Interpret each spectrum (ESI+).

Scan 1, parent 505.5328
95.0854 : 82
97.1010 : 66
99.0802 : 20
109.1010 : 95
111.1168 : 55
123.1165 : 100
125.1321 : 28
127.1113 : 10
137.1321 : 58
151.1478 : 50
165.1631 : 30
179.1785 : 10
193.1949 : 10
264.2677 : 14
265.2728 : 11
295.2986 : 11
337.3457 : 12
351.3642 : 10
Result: Candidate ion formulas, none certain: C35H69O+ (90% of fragment height). The first would be C35H68O as [M+H]+. If C35H69O+: fragment formulas: 337.3457 C23H45O+, 295.2986 C20H39O+, 193.1949 C14H25+, 179.1785 C13H23+, 165.1631 C12H21+, 151.1478 C11H19+, 137.1321 C10H17+, 127.1113 C8H15O+, 125.1321 C9H17+, 123.1165 C9H15+, 111.1168 C8H15+, 109.1010 C8H13+, 99.0802 C6H11O+, 97.1010 C7H13+, 95.0854 C7H11+. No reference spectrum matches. Observed at 3922 s.

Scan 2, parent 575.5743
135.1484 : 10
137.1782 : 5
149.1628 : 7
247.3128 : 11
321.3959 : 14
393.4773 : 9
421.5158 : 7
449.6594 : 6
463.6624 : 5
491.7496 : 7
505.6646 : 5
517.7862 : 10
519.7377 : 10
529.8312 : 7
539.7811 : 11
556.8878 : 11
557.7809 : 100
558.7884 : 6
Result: Reads as inorganic or metal-containing ion. Estimated probability 0.65. Observed at 3915 s.

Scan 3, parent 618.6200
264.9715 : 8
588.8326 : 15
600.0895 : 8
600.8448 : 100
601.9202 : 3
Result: Reads as inorganic or metal-containing ion. Estimated probability 0.65. Observed at 3908 s.

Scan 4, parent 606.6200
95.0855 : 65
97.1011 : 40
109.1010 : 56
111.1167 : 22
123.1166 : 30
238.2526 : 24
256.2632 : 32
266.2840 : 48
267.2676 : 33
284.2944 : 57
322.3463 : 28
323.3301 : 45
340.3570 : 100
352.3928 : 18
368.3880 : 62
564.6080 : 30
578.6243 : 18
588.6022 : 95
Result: Ion C40H80NO2+, likely [M+H]+ of C40H79NO2; structure open. Estimated probability 0.80. Observed at 3909 s.
Peak assignments: 95.0855 C7H11+; 97.1011 C7H13+; 109.1010 C8H13+; 111.1167 C8H15+; 123.1166 C9H15+; 238.2526 C16H32N+; 256.2632 C16H34NO+; 266.2840 C18H36N+; 267.2676 C18H35O+; 284.2944 C18H38NO+; 322.3463 C22H44N+; 323.3301 C22H43O+; 340.3570 C22H46NO+; 352.3928 C24H50N+; 368.3880 C24H50NO+; 564.6080 C38H78NO+ loss of C2H2O; 578.6243 C39H80NO+ loss of CO

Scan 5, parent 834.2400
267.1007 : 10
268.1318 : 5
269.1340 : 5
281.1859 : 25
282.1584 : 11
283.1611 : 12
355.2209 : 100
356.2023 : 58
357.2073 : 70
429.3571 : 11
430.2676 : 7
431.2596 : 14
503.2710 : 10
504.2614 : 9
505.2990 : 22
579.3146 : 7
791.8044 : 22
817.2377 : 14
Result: Reads as siloxane background ion. This scan alone may not settle the call. Estimated probability 0.93. Observed at 3924 s.

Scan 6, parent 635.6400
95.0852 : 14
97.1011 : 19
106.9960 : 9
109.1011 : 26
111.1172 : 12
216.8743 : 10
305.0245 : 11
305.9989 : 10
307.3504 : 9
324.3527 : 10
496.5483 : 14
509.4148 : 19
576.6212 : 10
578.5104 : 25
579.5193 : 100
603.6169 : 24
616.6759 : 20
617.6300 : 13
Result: Precursor loses H2O to 617.6300, CH4O to 603.6169. By mass alone: 111.1172 C8H15+, 109.1011 C8H13+, 97.1011 C7H13+, 95.0852 C7H11+. Formula: undetermined. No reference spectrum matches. Observed at 3912 s.

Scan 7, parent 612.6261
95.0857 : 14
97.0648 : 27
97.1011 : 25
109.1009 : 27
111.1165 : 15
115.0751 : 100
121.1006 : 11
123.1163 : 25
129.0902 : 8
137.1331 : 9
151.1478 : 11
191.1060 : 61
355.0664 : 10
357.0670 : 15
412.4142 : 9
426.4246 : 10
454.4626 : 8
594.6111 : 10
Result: By mass alone: 151.1478 C11H19+, 137.1331 C10H17+, 123.1163 C9H15+, 121.1006 C9H13+, 111.1165 C8H15+, 109.1009 C8H13+, 97.1011 C7H13+, 95.0857 C7H11+. Candidate ion formulas, none certain: C39H82NO3+ (81% of fragment height). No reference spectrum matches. Observed at 3925 s.

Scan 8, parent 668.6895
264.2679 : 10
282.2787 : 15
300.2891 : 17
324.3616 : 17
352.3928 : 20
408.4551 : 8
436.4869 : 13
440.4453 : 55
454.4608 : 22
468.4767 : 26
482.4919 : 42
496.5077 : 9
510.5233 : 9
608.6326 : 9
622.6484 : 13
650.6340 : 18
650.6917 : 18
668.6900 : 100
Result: Tentative composition C43H90NO3+. Estimated probability 0.63. Observed at 3919 s.
Peak assignments: 264.2679 C18H34N+; 282.2787 C18H36NO+; 300.2891 C18H38NO2+; 324.3616 C22H46N+; 352.3928 C24H50N+; 408.4551 C28H58N+; 436.4869 C30H62N+; 440.4453 C28H58NO2+; 454.4608 C29H60NO2+; 468.4767 C30H62NO2+; 482.4919 C31H64NO2+; 496.5077 C32H66NO2+; 510.5233 C33H68NO2+; 608.6326 C40H82NO2+ loss of C3H8O; 622.6484 C41H84NO2+ loss of C2H6O; 668.6900 precursor

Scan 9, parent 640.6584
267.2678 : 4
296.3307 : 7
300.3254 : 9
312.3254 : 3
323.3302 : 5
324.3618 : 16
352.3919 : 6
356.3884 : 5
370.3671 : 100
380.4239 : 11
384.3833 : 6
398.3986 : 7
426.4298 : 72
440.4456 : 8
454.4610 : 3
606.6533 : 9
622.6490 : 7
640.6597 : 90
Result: Tentative composition C41H86NO3+. Estimated probability 0.81. Observed at 3910 s.
Peak assignments: 267.2678 C18H35O+; 296.3307 C20H42N+; 300.3254 C19H42NO+; 323.3302 C22H43O+; 324.3618 C22H46N+; 352.3919 C24H50N+; 356.3884 C23H50NO+; 370.3671 C23H48NO2+; 380.4239 C26H54N+; 384.3833 C24H50NO2+; 398.3986 C25H52NO2+; 426.4298 C27H56NO2+; 440.4456 C28H58NO2+; 622.6490 C41H84NO2+ loss of H2O; 640.6597 precursor

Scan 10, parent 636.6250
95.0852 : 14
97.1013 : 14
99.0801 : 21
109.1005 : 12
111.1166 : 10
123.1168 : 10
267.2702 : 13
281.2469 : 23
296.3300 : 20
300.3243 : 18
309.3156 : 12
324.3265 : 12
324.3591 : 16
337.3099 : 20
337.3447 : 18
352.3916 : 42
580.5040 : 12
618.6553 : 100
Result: Tentative composition C41H82NO3+. This scan alone may not settle the call. Estimated probability 0.79. Observed at 3909 s.
Peak assignments: 95.0852 C7H11+; 97.1013 C7H13+; 99.0801 C6H11O+; 109.1005 C8H13+; 111.1166 C8H15+; 123.1168 C9H15+; 281.2469 C18H33O2+; 296.3300 C20H42N+; 300.3243 C19H42NO+; 309.3156 C21H41O+; 324.3265 C21H42NO+; 337.3099 C22H41O2+; 337.3447 C23H45O+; 352.3916 C24H50N+

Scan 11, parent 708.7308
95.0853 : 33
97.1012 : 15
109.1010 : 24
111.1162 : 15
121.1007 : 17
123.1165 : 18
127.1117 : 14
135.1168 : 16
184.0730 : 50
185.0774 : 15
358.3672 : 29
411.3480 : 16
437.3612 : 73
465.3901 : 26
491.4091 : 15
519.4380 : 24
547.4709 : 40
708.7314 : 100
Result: By mass alone: 135.1168 C10H15+, 127.1117 C8H15O+, 123.1165 C9H15+, 121.1007 C9H13+, 111.1162 C8H15+, 109.1010 C8H13+, 97.1012 C7H13+, 95.0853 C7H11+. Formula: undetermined. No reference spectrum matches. Observed at 3921 s.

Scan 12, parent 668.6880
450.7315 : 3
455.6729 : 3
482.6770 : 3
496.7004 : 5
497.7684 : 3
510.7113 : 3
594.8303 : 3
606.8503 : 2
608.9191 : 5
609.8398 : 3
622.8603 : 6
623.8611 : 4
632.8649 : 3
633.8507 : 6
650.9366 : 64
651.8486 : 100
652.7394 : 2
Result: Reads as inorganic or metal-containing ion. Estimated probability 0.65. Observed at 3902 s.

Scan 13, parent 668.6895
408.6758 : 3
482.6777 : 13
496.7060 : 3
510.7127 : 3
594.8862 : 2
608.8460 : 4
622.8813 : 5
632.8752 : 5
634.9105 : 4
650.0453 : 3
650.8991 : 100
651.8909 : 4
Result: Reads as inorganic or metal-containing ion. Estimated probability 0.65. Observed at 3920 s.

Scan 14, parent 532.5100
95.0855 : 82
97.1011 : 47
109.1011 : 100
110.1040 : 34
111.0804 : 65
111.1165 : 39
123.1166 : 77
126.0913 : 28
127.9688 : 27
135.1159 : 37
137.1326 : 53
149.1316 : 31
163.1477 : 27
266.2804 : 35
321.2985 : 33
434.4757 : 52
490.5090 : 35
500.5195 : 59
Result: By mass alone: 163.1477 C12H19+, 149.1316 C11H17+, 137.1326 C10H17+, 135.1159 C10H15+, 126.0913 C7H12NO+, 123.1166 C9H15+, 111.1165 C8H15+, 109.1011 C8H13+, 97.1011 C7H13+, 95.0855 C7H11+. Candidate ion formulas, none certain: C35H66NO2+ (70% of fragment height). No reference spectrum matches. Observed at 3900 s.

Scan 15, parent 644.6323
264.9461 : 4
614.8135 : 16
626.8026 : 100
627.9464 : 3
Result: The ion is C43H82NO2+. This scan alone may not settle the call. Some main peaks are unassigned, so the spectrum may be mixed. Observed at 3906 s.

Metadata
Species: Homo sapiens
Mass spectrometer: LTQ Orbitrap Velos
Time: 12 h
Method: lipidomics LC-MS/MS positive mode, HSS T3 column, LTQ Orbitrap Velos
Material: primary human airway epithelial cells
Treatment: mock infection
Dataset: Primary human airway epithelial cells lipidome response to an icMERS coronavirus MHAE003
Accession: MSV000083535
